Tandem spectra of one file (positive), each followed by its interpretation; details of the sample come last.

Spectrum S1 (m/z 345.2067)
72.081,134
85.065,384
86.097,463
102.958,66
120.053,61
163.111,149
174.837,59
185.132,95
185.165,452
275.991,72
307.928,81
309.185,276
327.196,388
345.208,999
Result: Precursor loses H2O to 327.196, 2 H2O to 309.185. Fragments with one fitting formula: 86.097 C5H12N+, 85.065 C5H9O+, 72.081 C4H10N+. Commonly read as 86.097 (leucine or isoleucine immonium), though other structures fit. No formula scored well. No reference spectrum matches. Retention time: 173 s.

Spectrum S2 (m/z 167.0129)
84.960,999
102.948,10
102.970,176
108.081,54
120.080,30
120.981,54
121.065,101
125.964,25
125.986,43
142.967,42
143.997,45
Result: Reads as inorganic or metal-containing ion. Retention time: 203 s.

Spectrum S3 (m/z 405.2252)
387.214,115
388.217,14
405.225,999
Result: Precursor loses H2O to 387.214. Likely formula C21H34O6 ([M+Na]+, ion C21H34NaO6+). Retention time: 177 s.
Structure candidates for C21H34O6 [M+Na]+, most likely first: Sarcostin, CC(O)C1(O)CCC2(O)C3(O)CC=C4CC(O)CCC4(C)C3CC(O)C12C: 16% | CC(O)C1(O)CCC2(O)C3CC=C4CC(O)CCC4(C)C3C(O)C2(O)C1C: 3% | other: 81%

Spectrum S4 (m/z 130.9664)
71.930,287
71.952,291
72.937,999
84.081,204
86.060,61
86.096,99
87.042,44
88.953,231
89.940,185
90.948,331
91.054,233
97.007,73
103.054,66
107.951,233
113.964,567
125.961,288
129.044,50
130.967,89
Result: Reads as inorganic or metal-containing ion. Retention time: 181 s.

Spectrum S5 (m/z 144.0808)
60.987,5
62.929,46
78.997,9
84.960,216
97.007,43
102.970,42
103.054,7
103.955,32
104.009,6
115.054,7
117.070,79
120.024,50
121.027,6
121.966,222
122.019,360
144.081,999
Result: Precursor loses HCN to 117.070. The ion is C10H10N+. Possibly formed in the source. Retention time: 196 s.

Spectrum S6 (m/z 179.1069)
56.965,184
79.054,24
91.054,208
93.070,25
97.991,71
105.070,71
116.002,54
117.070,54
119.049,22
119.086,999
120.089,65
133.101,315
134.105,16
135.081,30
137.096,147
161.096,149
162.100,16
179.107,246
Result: Precursor loses H2O to 161.096, C2H2O to 137.096, CH2O2 to 133.101, C2H4O2 to 119.086. Main product ions: 133.101 C10H13+, 119.086 C9H11+. Likely formula C11H14O2 ([M+H]+, ion C11H15O2+). Retention time: 163 s.

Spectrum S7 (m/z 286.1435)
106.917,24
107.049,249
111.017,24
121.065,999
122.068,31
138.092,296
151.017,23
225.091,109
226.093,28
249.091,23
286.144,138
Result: Fragment formulas: 225.091 C15H13O2+, 138.092 C8H12NO+, 121.065 C8H9O+, 107.049 C7H7O+. Likely 3-(4-hydroxyphenyl)-N-[2-(4-hydroxyphenyl)ethyl]propanamide, O=C(CCc1ccc(O)cc1)NCCc1ccc(O)cc1 (C17H19NO3, [M+H]+). Likely class: Phenols. Retention time: 197 s.
Structure candidates for C17H19NO3 [M+H]+, most likely first: 3-(4-hydroxyphenyl)-N-[2-(4-hydroxyphenyl)ethyl]propanamide, O=C(CCc1ccc(O)cc1)NCCc1ccc(O)cc1: 72% | other: 28%

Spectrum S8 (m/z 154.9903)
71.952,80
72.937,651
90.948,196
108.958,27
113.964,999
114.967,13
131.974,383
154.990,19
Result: Reads as inorganic or metal-containing ion. Retention time: 197 s.

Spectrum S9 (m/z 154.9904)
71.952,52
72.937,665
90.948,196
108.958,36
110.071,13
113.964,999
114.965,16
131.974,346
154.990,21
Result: Reads as inorganic or metal-containing ion. Retention time: 175 s.

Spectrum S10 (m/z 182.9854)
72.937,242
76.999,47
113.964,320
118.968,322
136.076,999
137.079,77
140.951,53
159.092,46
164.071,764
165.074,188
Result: Reads as inorganic or metal-containing ion. This scan alone may not settle the call. Retention time: 171 s.

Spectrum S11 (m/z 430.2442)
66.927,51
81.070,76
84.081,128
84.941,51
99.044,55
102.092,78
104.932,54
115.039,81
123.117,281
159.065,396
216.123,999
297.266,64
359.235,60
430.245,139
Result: Fragments: 216.123 C10H18NO4+, 159.065 C7H11O4+, 123.117 C9H15+, 84.081 C5H10N+. Likely COC(=O)CCC(=O)OCCN1C(C)(C)CC(OC(=O)CCC(=O)OC)CC1(C)C (C21H35NO8, [M+H]+). Likely class: Carboxylic acids and derivatives. Retention time: 188 s.
Structure candidates for C21H35NO8 [M+H]+, most likely first: COC(=O)CCC(=O)OCCN1C(C)(C)CC(OC(=O)CCC(=O)OC)CC1(C)C: 76% | other: 24%

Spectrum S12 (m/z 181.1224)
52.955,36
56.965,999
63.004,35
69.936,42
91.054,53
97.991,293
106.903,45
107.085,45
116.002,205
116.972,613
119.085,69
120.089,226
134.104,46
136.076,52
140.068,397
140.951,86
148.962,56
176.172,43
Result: The ion is C11H17O2+. This scan alone may not settle the call. Some main peaks are unassigned, so the spectrum may be mixed. Retention time: 162 s.

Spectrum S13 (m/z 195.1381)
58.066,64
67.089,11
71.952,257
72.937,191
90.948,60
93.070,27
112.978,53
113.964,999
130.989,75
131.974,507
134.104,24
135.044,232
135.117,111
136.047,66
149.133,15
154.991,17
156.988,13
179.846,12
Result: Precursor loses C2H4O2 to 135.117. Likely formula C12H18O2 ([M+H]+, ion C12H19O2+). Some main peaks are unassigned, so the spectrum may be mixed. Retention time: 162 s.

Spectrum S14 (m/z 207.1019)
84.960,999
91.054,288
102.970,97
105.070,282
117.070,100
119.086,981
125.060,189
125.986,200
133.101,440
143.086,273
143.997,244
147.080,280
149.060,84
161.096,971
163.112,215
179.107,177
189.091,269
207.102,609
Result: Precursor loses CH2O2 to 161.096, C2H4O2 to 147.080, CH2O2 + H2O to 143.086, C2H2O3 to 133.101. Fragment formulas: 161.096 C11H13O+, 133.101 C10H13+, 119.086 C9H11+, 91.054 C7H7+. The ion is C12H15O3+. Retention time: 163 s.
Structure candidates for C12H14O3 [M+H]+, most likely first: 4-methyl-2-oxatricyclo[6.3.1.04,12]dodec-7-ene-3,9-dione, CC12CCC=C3C(=O)CCC(OC1=O)C32: 8% | 3a,4,5,6,9,10-hexahydro-1H-benzo[d][1]benzofuran-2,8-dione, O=C1C=C2CCCC3OC(=O)CC23CC1: 8% | CC12CCC(=O)C1C1(C=CC(=O)O1)CC2: 6% | other: 78%

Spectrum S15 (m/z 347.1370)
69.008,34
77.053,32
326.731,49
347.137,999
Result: The ion is C19H20N2NaO3+. This ion alone may not settle the call. Retention time: 195 s.

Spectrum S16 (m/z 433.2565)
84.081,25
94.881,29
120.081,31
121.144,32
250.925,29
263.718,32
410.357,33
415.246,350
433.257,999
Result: Precursor loses H2O to 415.246. The ion is C23H38NaO6+. This scan alone may not settle the call. Retention time: 187 s.

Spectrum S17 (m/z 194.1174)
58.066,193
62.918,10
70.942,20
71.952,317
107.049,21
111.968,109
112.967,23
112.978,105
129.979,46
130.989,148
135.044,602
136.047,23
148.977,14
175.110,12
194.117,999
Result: Precursor loses C3H9N to 135.044. Fragment formulas: 135.044 C8H7O2+, 58.066 C3H8N+. Likely formula C11H16NO2 ([M]+, ion C11H16NO2+). Retention time: 200 s.
Structure candidates for C11H16NO2 [M]+, most likely first: (4-carboxyphenyl)methyl-trimethylazanium, C[N+](C)(C)Cc1ccc(C(=O)O)cc1: 48% | (3-carboxyphenyl)methyl-trimethylazanium, C[N+](C)(C)Cc1cccc(C(=O)O)c1: 3% | other: 49%

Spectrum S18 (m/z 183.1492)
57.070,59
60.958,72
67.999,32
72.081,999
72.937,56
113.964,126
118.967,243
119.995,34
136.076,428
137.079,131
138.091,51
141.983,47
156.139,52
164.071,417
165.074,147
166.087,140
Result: Fragments: 72.081 C4H10N+, 57.070 C4H9+. The ion is C10H19N2O+. Some main peaks are unassigned, so the spectrum may be mixed. Retention time: 200 s.

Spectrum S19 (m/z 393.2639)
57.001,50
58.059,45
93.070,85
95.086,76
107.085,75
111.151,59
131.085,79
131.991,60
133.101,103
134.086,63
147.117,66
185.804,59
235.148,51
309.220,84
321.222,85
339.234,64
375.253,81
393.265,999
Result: Precursor loses H2O to 375.253. Fragments: 321.222 C23H29O+, 133.101 C10H13+, 93.070 C7H9+. Tentative composition C23H37O5+. Retention time: 186 s.
Structure candidates for C23H36O5 [M+H]+, most likely first: CC12CCC(O)CC1(O)CCC1C2CCC2(C)C(C3COC(=O)C3)CCC12O: 11% | O=C1CCC(C2(CCCCC(O)CCCCC3(C4CCC(=O)O4)CC3)CC2)O1: 8% | other: 81%

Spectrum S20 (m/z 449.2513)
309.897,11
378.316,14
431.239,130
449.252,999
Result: The ion is C23H38NaO7+. This scan alone may not settle the call. Retention time: 165 s.

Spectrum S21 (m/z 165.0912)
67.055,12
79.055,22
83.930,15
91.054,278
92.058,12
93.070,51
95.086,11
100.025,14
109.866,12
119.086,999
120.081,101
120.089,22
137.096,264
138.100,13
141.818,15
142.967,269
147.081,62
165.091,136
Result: Precursor loses CO to 137.096, CH2O2 to 119.086. Fragments with one fitting formula: 137.096 C9H13O+, 119.086 C9H11+, 93.070 C7H9+, 91.054 C7H7+. Commonly read as 91.054 (benzyl or tropylium), though other structures fit. Formula candidates: C10H13O2+, score 0.93. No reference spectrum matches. Retention time: 164 s.

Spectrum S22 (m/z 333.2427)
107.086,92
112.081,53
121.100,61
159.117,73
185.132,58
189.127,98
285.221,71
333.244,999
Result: Fragment formulas: 285.221 C20H29O+, 189.127 C13H17O+, 159.117 C12H15+, 107.086 C8H11+. Likely formula C21H32O3 ([M+H]+, ion C21H33O3+). Retention time: 176 s.
Structure candidates for C21H32O3 [M+H]+, most likely first: 21-Hydroxypregnenolone, CC12CCC(O)CC1=CCC1C2CCC2(C)C(C(=O)CO)CCC12: 41% | Alfaxalone, CC(=O)C1CCC2C3CCC4CC(O)CCC4(C)C3C(=O)CC12C: 15% | C=CC1(C)C=C2C(O)CC3C(C)(C(=O)OC)CCCC3(C)C2CC1: 5% | other: 39%

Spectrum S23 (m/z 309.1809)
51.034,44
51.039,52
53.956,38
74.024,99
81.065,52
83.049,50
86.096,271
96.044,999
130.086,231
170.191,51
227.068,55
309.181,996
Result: Tentative composition C16H25N2O4+. This scan alone may not settle the call. Retention time: 162 s.

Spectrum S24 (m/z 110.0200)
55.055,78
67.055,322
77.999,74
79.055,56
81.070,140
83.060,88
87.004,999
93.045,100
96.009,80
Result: Probably not a sample metabolite as such: magnesium adduct ion, MgC2H4N3O+. This scan alone may not settle the call. Retention time: 185 s.

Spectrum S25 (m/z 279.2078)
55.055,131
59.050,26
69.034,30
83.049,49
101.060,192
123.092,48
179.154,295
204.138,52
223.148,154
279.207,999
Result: Tentative composition C16H27N2O2+. This scan alone may not settle the call. Retention time: 199 s.

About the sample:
Species: Rattus
Mass spectrometer: Q Exactive
Study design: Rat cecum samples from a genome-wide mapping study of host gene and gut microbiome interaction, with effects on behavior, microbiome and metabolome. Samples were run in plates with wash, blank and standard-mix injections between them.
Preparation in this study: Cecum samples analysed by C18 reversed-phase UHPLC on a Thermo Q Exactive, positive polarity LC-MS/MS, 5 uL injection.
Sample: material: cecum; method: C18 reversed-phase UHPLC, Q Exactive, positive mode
Project: SEED - Rat Cecum
